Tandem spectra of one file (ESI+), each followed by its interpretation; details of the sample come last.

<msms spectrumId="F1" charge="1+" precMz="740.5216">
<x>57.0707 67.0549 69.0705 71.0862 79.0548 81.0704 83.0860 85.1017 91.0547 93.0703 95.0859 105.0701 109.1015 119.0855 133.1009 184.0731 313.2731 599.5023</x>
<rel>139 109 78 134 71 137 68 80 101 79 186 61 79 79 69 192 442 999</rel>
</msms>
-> The ion is C41H75NO8P+. Observed at 13.4 min. Collision energy 30.

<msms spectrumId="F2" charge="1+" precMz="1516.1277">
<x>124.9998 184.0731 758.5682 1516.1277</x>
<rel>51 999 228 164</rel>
<label>"C2H6O4P+" "C5H15NO4P+" "" "C84H161N2O16P2+ precursor"</label>
</msms>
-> Likely the lipid PC 34:2 (C42H80NO8P, [2M+H]+). This ion alone may not settle the call. Observed at 13.4 min. Collision energy 30.

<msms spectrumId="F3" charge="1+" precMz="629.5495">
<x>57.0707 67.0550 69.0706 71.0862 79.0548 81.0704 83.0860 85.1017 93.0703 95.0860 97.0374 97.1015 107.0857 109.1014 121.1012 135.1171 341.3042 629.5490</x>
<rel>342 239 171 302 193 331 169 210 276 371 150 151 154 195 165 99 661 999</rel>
<label>"C4H9+" "C5H7+" "C5H9+" "C5H11+" "C6H7+" "C6H9+" "C6H11+" "C6H13+" "C7H9+" "C7H11+" "" "C7H13+" "C8H11+" "C8H13+" "C9H13+" "C10H15+" "" "C41H73O4+ precursor"</label>
</msms>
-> Tentative composition C41H73O4+. Observed at 13.2 min. Collision energy 30.

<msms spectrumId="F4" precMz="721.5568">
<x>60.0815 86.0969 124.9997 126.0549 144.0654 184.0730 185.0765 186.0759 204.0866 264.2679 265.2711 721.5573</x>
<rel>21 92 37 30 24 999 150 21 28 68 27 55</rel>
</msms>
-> Likely the lipid PC 31:0 (C39H78NO8P, [M+H]+). What was isolated is the M+1 isotope of that ion. Observed at 13.3 min. Collision energy 30.

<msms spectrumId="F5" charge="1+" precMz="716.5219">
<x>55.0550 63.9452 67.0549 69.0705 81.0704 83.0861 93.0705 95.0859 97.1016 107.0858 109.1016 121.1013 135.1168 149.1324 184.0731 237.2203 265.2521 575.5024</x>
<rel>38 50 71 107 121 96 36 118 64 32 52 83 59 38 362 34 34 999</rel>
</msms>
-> The ion is C39H75NO8P+. Observed at 13.4 min. Collision energy 30.

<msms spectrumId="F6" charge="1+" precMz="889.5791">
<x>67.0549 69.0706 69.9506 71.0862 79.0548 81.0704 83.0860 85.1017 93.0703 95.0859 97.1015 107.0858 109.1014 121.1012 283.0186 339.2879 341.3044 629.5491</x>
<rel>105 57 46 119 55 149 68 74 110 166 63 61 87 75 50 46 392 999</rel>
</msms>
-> The ion is C47H86O13P+. Observed at 13.1 min. Collision energy 30.

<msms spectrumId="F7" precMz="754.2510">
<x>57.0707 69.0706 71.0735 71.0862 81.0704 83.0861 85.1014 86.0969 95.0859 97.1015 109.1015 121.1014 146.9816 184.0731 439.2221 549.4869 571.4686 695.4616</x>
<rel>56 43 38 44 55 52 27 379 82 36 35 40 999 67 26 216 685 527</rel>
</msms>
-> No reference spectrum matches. Formula: undetermined. Fragments with one fitting formula: 95.0859 C7H11+, 86.0969 C5H12N+, 83.0861 C6H11+, 81.0704 C6H9+. The spectrum may be mixed. Observed at 13.3 min. Collision energy 30.

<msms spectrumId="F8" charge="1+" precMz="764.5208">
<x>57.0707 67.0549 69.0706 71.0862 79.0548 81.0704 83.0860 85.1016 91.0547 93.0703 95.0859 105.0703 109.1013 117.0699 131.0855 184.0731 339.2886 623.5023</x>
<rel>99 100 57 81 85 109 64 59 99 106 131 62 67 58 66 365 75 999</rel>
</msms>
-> The ion is C43H75NO8P+. Observed at 13.4 min. Collision energy 30.

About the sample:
Organism: Mus musculus
Instrument: Thermo Q Exactive Plus Orbitrap
Study design: Mouse N2A cells lacking Piezo1 were transfected with an empty tdTomato vector (mock), TMEM120A or TMEM120B. Lipid profiles were compared to test whether TMEM120A changes cellular lipid content, which could explain its inhibition of PIEZO2 channels.
This injection: strain: N2A Piezo1 knockout cell line; time: 48 hours after transfection; material: Neuro2A cells; method: positive ionization, reversed phase lipidomics; chromatography: Reversed phase; Agilent InfinityLab Poroshell 120 EC-C18 (100 x 3mm,2.7um)
Title: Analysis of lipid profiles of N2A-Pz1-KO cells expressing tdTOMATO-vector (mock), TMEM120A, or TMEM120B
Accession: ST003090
